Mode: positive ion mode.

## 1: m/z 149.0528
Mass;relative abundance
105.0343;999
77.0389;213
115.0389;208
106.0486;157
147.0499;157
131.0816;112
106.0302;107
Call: No annotation. Retention 1.6 min.

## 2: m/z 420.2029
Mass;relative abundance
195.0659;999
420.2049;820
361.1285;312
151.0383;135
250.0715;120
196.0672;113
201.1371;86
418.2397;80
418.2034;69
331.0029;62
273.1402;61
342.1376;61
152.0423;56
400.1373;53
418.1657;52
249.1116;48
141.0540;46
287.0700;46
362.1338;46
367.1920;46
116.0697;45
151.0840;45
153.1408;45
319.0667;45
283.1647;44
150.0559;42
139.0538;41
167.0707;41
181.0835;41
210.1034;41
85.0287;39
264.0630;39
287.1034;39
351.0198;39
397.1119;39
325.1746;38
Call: Best ion formula, uncertain: C23H26N5O3+. (p = 0.51). Retention 2.3 min.
Peaks:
420.2049 C23H26N5O3+ precursor
361.1285 C20H17N4O3+ loss of C3H9N
287.0700 C19H11O3+
250.0715 C13H8N5O+
195.0659 C11H7N4+
167.0707 C9H11O3+
151.0383 C8H7O3+
141.0540 C7H9O3+
139.0538 C11H7+
116.0697 C5H10NO2+

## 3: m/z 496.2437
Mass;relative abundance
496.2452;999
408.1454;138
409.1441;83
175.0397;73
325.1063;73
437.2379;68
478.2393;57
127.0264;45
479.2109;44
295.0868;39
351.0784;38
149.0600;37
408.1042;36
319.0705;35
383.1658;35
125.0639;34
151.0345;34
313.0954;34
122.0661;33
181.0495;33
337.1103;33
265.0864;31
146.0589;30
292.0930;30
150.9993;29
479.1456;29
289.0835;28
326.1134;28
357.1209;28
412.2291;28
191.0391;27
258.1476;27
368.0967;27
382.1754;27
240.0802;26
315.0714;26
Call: Best ion formula, uncertain: C27H34N3O6+. Retention 2.6 min.

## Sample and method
Organism: Homo sapiens
Acquired on: maXis
Study design: Stool samples from people who do or do not consume fermented foods were analysed by untargeted LC-MS/MS to find metabolites linked to fermented food consumption. Samples come from a 4-week longitudinal cohort.
Sample metadata: material: feces
Data set: Danone fermentation study
Tags: fecal, fermentation, fermented foods
MassIVE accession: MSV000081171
